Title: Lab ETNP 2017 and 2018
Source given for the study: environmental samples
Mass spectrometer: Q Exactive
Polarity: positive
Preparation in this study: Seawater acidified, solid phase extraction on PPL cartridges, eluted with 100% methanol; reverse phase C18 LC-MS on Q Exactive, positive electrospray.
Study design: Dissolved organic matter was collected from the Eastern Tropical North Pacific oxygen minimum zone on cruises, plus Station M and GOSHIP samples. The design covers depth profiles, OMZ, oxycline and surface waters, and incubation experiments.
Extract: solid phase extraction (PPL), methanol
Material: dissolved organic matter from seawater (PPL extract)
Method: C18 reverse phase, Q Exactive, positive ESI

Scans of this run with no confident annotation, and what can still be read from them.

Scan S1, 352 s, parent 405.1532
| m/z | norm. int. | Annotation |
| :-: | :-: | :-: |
| 405.153 | 999 | C21H25O8+ precursor |
| 387.136 | 148 |  |
| 387.187 | 141 |  |
| 341.176 | 98 |  |
| 359.187 | 77 |  |
| 341.138 | 71 | C20H21O5+ |
| 359.148 | 62 |  |
| 295.133 | 62 | C19H19O3+ |
| 369.170 | 60 |  |
| 323.165 | 59 |  |
Assignment: Ion formula probably C21H25O8+. A better scan would help confirm this. Estimated probability 0.75.

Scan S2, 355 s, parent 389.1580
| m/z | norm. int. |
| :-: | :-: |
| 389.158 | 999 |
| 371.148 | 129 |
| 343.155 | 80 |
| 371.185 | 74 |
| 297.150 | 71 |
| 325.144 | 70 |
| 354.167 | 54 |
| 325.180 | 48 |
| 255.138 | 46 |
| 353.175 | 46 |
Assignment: Losses from the precursor: H2O to 371.148. No formula scored well. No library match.

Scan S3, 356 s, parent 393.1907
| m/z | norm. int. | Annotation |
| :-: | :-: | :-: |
| 375.142 | 999 |  |
| 393.192 | 977 | C21H29O7+ precursor |
| 375.182 | 830 | C21H27O6+ |
| 329.176 | 768 | C20H25O4+ |
| 329.138 | 684 | C19H21O5+ |
| 357.171 | 596 | C21H25O5+ |
| 347.149 | 577 | C19H23O6+ |
| 311.164 | 566 | C20H23O3+ |
| 241.123 | 491 | C16H17O2+ |
| 283.137 | 436 |  |
Assignment: Ion C21H29O7+, likely [M+H]+ of C21H28O7; structure open. Estimated probability 0.88.

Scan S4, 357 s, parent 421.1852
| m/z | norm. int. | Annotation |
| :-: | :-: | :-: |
| 421.186 | 999 | C22H29O8+ precursor |
| 403.177 | 329 | C22H27O7+ |
| 357.170 | 286 | C21H25O5+ |
| 385.163 | 266 |  |
| 311.164 | 210 | C20H23O3+ |
| 339.160 | 164 | C21H23O4+ |
| 297.148 | 150 | C19H21O3+ |
| 269.154 | 134 | C18H21O2+ |
| 329.176 | 130 | C20H25O4+ |
| 283.132 | 129 | C18H19O3+ |
Assignment: Ion C22H29O8+, likely [M+H]+ of C22H28O8; structure open. Estimated probability 0.89.

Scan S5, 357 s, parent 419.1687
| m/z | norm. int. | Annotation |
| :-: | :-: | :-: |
| 419.171 | 999 | C22H27O8+ precursor |
| 401.156 | 139 |  |
| 355.156 | 103 |  |
| 373.164 | 74 | C21H25O6+ |
| 401.210 | 72 |  |
| 327.160 | 71 |  |
| 383.149 | 63 | C22H23O6+ |
| 309.151 | 60 |  |
| 383.191 | 59 |  |
| 355.193 | 57 |  |
Assignment: The ion is C22H27O8+. Estimated probability 0.93.

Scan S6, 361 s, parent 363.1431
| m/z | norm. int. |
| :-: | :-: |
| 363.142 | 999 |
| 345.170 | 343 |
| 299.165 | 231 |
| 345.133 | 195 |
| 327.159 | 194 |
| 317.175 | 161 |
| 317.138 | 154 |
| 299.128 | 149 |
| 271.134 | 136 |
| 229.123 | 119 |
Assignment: Losses from the precursor: H2O to 345.133, CH2O2 to 317.138. No formula scored well. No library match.

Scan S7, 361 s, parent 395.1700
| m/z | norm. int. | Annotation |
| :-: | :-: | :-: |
| 395.172 | 999 | C20H27O8+ precursor |
| 331.154 | 747 | C19H23O5+ |
| 377.160 | 648 | C20H25O7+ |
| 359.149 | 554 | C20H23O6+ |
| 285.149 | 491 | C18H21O3+ |
| 313.144 | 450 | C19H21O4+ |
| 349.164 | 384 | C19H25O6+ |
| 303.159 | 380 | C18H23O4+ |
| 271.133 | 366 | C17H19O3+ |
| 171.116 | 343 | C13H15+ |
Assignment: Ion C20H27O8+, likely [M+H]+ of C20H26O8; structure open. Estimated probability 0.88.

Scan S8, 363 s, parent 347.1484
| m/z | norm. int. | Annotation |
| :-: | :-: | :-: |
| 347.148 | 999 | C19H23O6+ precursor |
| 329.138 | 227 | C19H21O5+ |
| 329.176 | 196 |  |
| 283.133 | 178 | C18H19O3+ |
| 301.144 | 169 | C18H21O4+ |
| 255.139 | 121 | C17H19O2+ |
| 311.165 | 106 |  |
| 301.180 | 104 |  |
| 241.123 | 102 | C16H17O2+ |
| 283.169 | 99 |  |
Assignment: Ion C19H23O6+, likely [M+H]+ of C19H22O6; structure open. Estimated probability 0.77.
Candidates for C19H22O6 [M+H]+, with the chance of each: 17% Gibberellic acid, C=C1CC23CC1(O)CCC2C12C=CC(O)C(C)(C(=O)O1)C2C3C(=O)O; 6% Ponalactone A, CC(C)C1OC(=O)C=C2C1=CC1OC(=O)C3(C)C(O)C4OC4C2(C)C13; 77% other

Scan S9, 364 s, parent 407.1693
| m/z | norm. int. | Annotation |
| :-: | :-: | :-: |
| 407.170 | 999 | C21H27O8+ precursor |
| 389.156 | 284 |  |
| 343.155 | 176 | C20H23O5+ |
| 371.147 | 161 |  |
| 361.166 | 136 |  |
| 315.160 | 133 | C19H23O4+ |
| 371.187 | 124 |  |
| 343.191 | 113 |  |
| 389.198 | 105 |  |
| 325.146 | 103 |  |
Assignment: Ion C21H27O8+, likely [M+H]+ of C21H26O8; structure open. Estimated probability 0.83.

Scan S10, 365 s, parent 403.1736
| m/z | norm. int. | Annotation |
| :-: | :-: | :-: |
| 403.174 | 999 | C20H28NaO7+ precursor |
| 385.164 | 148 |  |
| 339.159 | 75 |  |
| 357.170 | 70 |  |
| 341.173 | 67 | C19H26NaO4+ |
| 385.124 | 63 |  |
| 297.148 | 58 | C19H21O3+ |
| 311.165 | 58 | C20H23O3+ |
| 385.203 | 50 |  |
| 362.164 | 48 |  |
Assignment: Ion formula probably C20H28NaO7+. A better scan would help confirm this. Estimated probability 0.80.

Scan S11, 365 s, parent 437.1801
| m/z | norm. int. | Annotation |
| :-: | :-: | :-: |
| 437.182 | 999 | C22H29O9+ precursor |
| 419.167 | 322 |  |
| 373.164 | 283 | C21H25O6+ |
| 355.151 | 268 |  |
| 401.158 | 229 |  |
| 119.086 | 229 | C9H11+ |
| 401.198 | 211 |  |
| 173.096 | 208 | C12H13O+ |
| 327.159 | 200 | C20H23O4+ |
| 313.144 | 193 | C19H21O4+ |
Assignment: Ion C22H29O9+, likely [M+H]+ of C22H28O9; structure open. A better scan would help confirm this. Estimated probability 0.84.

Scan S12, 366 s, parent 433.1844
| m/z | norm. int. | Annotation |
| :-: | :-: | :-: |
| 415.173 | 999 |  |
| 397.163 | 632 |  |
| 369.170 | 612 | C22H25O5+ |
| 387.181 | 519 | C22H27O6+ |
| 309.148 | 412 | C20H21O3+ |
| 107.085 | 387 | C8H11+ |
| 157.101 | 325 | C12H13+ |
| 133.102 | 324 | C10H13+ |
| 93.070 | 310 | C7H9+ |
| 123.080 | 307 | C8H11O+ |
Assignment: Ion C23H29O8+, likely [M+H]+ of C23H28O8; structure open. Estimated probability 0.72.

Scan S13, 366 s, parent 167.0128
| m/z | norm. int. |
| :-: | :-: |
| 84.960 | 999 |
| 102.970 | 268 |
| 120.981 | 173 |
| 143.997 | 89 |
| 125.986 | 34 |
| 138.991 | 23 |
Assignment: Likely inorganic or metal-containing ion. Estimated probability 0.80.

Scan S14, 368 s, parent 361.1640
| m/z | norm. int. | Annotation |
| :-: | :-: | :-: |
| 361.163 | 999 | C20H25O6+ precursor |
| 343.154 | 246 | C20H23O5+ |
| 315.159 | 161 | C19H23O4+ |
| 297.149 | 136 | C19H21O3+ |
| 269.154 | 110 | C18H21O2+ |
| 325.143 | 90 | C20H21O4+ |
| 255.137 | 81 |  |
| 199.112 | 67 | C14H15O+ |
| 227.143 | 66 | C16H19O+ |
| 301.144 | 65 | C18H21O4+ |
Assignment: Ion C20H25O6+, likely [M+H]+ of C20H24O6; structure open. Estimated probability 0.87.

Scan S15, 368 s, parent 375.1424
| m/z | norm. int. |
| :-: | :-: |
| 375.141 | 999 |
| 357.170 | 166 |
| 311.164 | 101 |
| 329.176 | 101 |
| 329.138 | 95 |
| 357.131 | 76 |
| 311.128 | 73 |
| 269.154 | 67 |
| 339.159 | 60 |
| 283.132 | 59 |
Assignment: Losses from the precursor: H2O to 357.131, CH2O2 to 329.138. No formula scored well. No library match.

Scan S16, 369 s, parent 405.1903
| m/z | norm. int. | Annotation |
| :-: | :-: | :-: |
| 405.191 | 999 | C22H29O7+ precursor |
| 387.188 | 266 |  |
| 387.144 | 202 |  |
| 369.171 | 194 | C22H25O5+ |
| 341.176 | 192 | C21H25O4+ |
| 323.164 | 182 | C21H23O3+ |
| 359.146 | 158 |  |
| 359.187 | 137 |  |
| 267.138 | 128 | C18H19O2+ |
| 299.164 | 126 | C19H23O3+ |
Assignment: Ion C22H29O7+, likely [M+H]+ of C22H28O7; structure open. Estimated probability 0.82.

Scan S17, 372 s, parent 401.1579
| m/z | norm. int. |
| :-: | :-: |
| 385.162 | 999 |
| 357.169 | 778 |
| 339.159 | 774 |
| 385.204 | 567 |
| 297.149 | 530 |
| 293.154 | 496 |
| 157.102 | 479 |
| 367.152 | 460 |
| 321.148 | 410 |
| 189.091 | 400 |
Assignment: Losses from the precursor: CO2 to 357.169. By mass alone: 157.102 C12H13+. No formula scored well. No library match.

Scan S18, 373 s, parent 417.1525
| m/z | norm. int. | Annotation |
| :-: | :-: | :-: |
| 417.152 | 999 | C20H26NaO8+ precursor |
| 399.182 | 116 |  |
| 353.175 | 85 |  |
| 399.140 | 58 |  |
| 325.180 | 56 |  |
| 376.145 | 56 |  |
| 371.186 | 53 |  |
| 209.133 | 48 | C16H17+ |
| 283.133 | 48 | C18H19O3+ |
| 311.165 | 47 |  |
Assignment: Ion formula probably C20H26NaO8+. Estimated probability 0.60.

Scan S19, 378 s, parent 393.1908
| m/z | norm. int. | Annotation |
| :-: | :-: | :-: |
| 393.191 | 999 | C21H29O7+ precursor |
| 375.142 | 760 |  |
| 375.182 | 702 |  |
| 329.175 | 611 | C20H25O4+ |
| 357.169 | 522 | C21H25O5+ |
| 329.138 | 463 | C19H21O5+ |
| 347.149 | 409 | C19H23O6+ |
| 311.164 | 389 | C20H23O3+ |
| 301.143 | 377 | C18H21O4+ |
| 357.135 | 322 |  |
Assignment: Ion C21H29O7+, likely [M+H]+ of C21H28O7; structure open. Estimated probability 0.86.

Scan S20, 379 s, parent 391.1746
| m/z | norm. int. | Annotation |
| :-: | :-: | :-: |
| 149.023 | 999 | C8H5O3+ |
| 391.175 | 340 | C21H27O7+ precursor |
| 167.034 | 85 | C8H7O4+ |
| 373.165 | 81 | C21H25O6+ |
| 355.154 | 53 | C21H23O5+ |
| 327.159 | 53 | C20H23O4+ |
| 345.170 | 40 | C20H25O5+ |
| 309.148 | 36 |  |
| 285.149 | 32 |  |
| 267.139 | 30 |  |
Assignment: Ion C21H27O7+, likely [M+H]+ of C21H26O7; structure open. Estimated probability 0.75.
Candidates for C21H26O7 [M+H]+, with the chance of each: 24% Salvinorin B, COC(=O)C1CC(O)C(=O)C2C1(C)CCC1C(=O)OC(c3ccoc3)CC12C; 10% C=C1CC23CC1(O)CCC2C12C=COC(O1)C(C)(C(=O)OC)C2C3C(=O)OC; 6% CCOC(=O)C1CC(O)CC2C1C1CC3(OC(c4ccoc4)CC23C)C(=O)O1; 60% other

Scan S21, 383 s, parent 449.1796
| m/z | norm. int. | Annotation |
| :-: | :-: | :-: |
| 449.178 | 999 | C23H29O9+ precursor |
| 431.210 | 126 |  |
| 145.101 | 117 | C11H13+ |
| 385.202 | 116 |  |
| 119.086 | 109 | C9H11+ |
| 413.157 | 109 |  |
| 431.164 | 105 |  |
| 199.111 | 96 | C14H15O+ |
| 395.187 | 96 |  |
| 311.164 | 96 | C20H23O3+ |
Assignment: Ion formula probably C23H29O9+. A better scan would help confirm this. Estimated probability 0.79.

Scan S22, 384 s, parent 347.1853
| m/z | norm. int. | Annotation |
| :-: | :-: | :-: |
| 347.185 | 999 | C20H27O5+ precursor |
| 329.138 | 557 |  |
| 329.176 | 474 | C20H25O4+ |
| 283.170 | 429 | C19H23O2+ |
| 301.144 | 396 | C18H21O4+ |
| 301.180 | 339 | C19H25O3+ |
| 311.165 | 290 | C20H23O3+ |
| 283.134 | 265 | C18H19O3+ |
| 311.128 | 247 |  |
| 241.123 | 237 | C16H17O2+ |
Assignment: The ion is C20H27O5+. Estimated probability 1.00.

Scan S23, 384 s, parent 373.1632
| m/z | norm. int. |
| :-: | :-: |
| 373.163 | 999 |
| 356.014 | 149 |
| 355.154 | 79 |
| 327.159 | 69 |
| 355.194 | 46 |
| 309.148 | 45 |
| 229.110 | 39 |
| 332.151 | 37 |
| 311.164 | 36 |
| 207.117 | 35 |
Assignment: Losses from the precursor: CH2O2 to 327.159, CH2O2 + H2O to 309.148. No formula scored well. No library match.

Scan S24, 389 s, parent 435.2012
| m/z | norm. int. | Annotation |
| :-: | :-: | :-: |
| 371.186 | 999 | C22H27O5+ |
| 417.154 | 923 |  |
| 399.183 | 747 |  |
| 357.171 | 715 | C21H25O5+ |
| 417.194 | 707 |  |
| 107.086 | 658 | C8H11+ |
| 173.097 | 623 | C12H13O+ |
| 329.173 | 579 |  |
| 353.175 | 575 | C22H25O4+ |
| 109.065 | 568 | C7H9O+ |
Assignment: Ion formula probably C23H31O8+. Estimated probability 0.85.

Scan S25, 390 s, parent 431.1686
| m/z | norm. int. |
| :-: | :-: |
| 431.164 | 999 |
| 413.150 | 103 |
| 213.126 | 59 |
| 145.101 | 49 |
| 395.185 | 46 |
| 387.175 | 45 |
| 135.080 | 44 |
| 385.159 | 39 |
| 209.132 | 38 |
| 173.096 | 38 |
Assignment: By mass alone: 145.101 C11H13+. No formula scored well. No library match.

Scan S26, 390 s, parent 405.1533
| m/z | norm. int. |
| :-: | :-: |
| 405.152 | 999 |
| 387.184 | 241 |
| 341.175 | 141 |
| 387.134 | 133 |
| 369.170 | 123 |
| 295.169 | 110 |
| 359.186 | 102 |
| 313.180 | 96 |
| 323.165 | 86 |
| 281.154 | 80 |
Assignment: No formula scored well. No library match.

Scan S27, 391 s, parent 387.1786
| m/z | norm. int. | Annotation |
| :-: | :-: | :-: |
| 387.179 | 999 | C20H28NaO6+ precursor |
| 369.169 | 108 |  |
| 341.175 | 62 |  |
| 295.168 | 42 | C18H24NaO2+ |
| 99.081 | 41 | C6H11O+ |
| 145.102 | 40 | C11H13+ |
| 81.070 | 40 | C6H9+ |
| 323.165 | 38 |  |
| 95.086 | 36 | C7H11+ |
| 343.150 | 35 |  |
Assignment: Ion formula probably C20H28NaO6+. This ion alone may not settle the call. Estimated probability 0.71.

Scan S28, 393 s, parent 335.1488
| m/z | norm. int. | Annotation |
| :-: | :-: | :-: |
| 335.148 | 999 | C18H23O6+ precursor |
| 317.175 | 545 |  |
| 317.138 | 324 | C18H21O5+ |
| 271.133 | 320 | C17H19O3+ |
| 289.144 | 313 | C17H21O4+ |
| 271.169 | 255 |  |
| 299.164 | 253 |  |
| 289.180 | 224 |  |
| 229.122 | 185 | C15H17O2+ |
| 243.138 | 183 | C16H19O2+ |
Assignment: Ion C18H23O6+, likely [M+H]+ of C18H22O6; structure open. Estimated probability 0.73.

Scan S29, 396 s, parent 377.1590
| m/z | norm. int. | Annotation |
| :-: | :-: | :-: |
| 377.158 | 999 | C20H25O7+ precursor |
| 359.148 | 260 |  |
| 313.145 | 162 | C19H21O4+ |
| 359.186 | 158 |  |
| 331.154 | 147 | C19H23O5+ |
| 313.180 | 129 |  |
| 331.191 | 115 |  |
| 285.149 | 112 | C18H21O3+ |
| 267.139 | 103 | C18H19O2+ |
| 271.134 | 96 | C17H19O3+ |
Assignment: The ion is C20H25O7+. Estimated probability 1.00.

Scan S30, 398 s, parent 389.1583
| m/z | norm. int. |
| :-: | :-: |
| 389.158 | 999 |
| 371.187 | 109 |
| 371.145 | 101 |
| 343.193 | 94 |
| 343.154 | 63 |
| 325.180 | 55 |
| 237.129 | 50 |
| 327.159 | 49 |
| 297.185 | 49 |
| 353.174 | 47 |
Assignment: Ion formula probably C19H26NaO7+. Estimated probability 0.74.

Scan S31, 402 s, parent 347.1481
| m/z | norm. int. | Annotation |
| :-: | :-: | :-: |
| 347.147 | 999 | C19H23O6+ precursor |
| 329.175 | 273 |  |
| 283.169 | 183 |  |
| 301.144 | 160 | C18H21O4+ |
| 301.180 | 154 |  |
| 311.164 | 136 |  |
| 283.133 | 134 | C18H19O3+ |
| 329.138 | 132 | C19H21O5+ |
| 255.137 | 107 | C17H19O2+ |
| 227.107 | 106 | C15H15O2+ |
Assignment: Ion C19H23O6+, likely [M+H]+ of C19H22O6; structure open. Estimated probability 0.91.

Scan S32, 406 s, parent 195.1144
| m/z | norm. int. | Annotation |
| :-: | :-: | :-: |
| 195.115 | 999 | C8H20O3P+ precursor |
| 125.036 | 134 | C3H10O3P+ |
| 139.052 | 128 | C4H12O3P+ |
| 153.067 | 51 | C5H14O3P+ |
| 137.036 | 40 | C4H10O3P+ |
| 121.042 | 37 |  |
| 177.091 | 33 |  |
| 177.104 | 32 |  |
| 135.057 | 25 |  |
| 121.065 | 24 |  |
Assignment: [M+H]+ of C8H19O3P; a weak lead is Octylphosphonic acid, CCCCCCCCP(=O)(O)O or something close to it. Class: Organic phosphonic acids and derivatives. Estimated probability 0.63.
Candidates for C8H19O3P [M+H]+, with the chance of each: 35% Octylphosphonic acid, CCCCCCCCP(=O)(O)O; 65% other

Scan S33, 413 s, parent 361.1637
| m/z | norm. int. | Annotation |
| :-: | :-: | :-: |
| 361.163 | 999 | C20H25O6+ precursor |
| 343.154 | 207 | C20H23O5+ |
| 315.159 | 141 | C19H23O4+ |
| 297.149 | 113 | C19H21O3+ |
| 269.154 | 100 | C18H21O2+ |
| 301.145 | 84 | C18H21O4+ |
| 343.191 | 84 |  |
| 325.144 | 71 | C20H21O4+ |
| 255.138 | 59 | C17H19O2+ |
| 283.134 | 55 | C18H19O3+ |
Assignment: Ion C20H25O6+, likely [M+H]+ of C20H24O6; structure open. Estimated probability 0.86.

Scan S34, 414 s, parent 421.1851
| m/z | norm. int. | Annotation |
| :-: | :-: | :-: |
| 421.187 | 999 | C22H29O8+ precursor |
| 403.172 | 336 |  |
| 357.168 | 266 |  |
| 385.163 | 217 |  |
| 375.180 | 192 | C21H27O6+ |
| 157.102 | 177 | C12H13+ |
| 339.159 | 172 | C21H23O4+ |
| 297.149 | 164 | C19H21O3+ |
| 329.175 | 154 | C20H25O4+ |
| 161.096 | 139 | C11H13O+ |
Assignment: Ion C22H29O8+, likely [M+H]+ of C22H28O8; structure open. A better scan would help confirm this. Estimated probability 0.82.
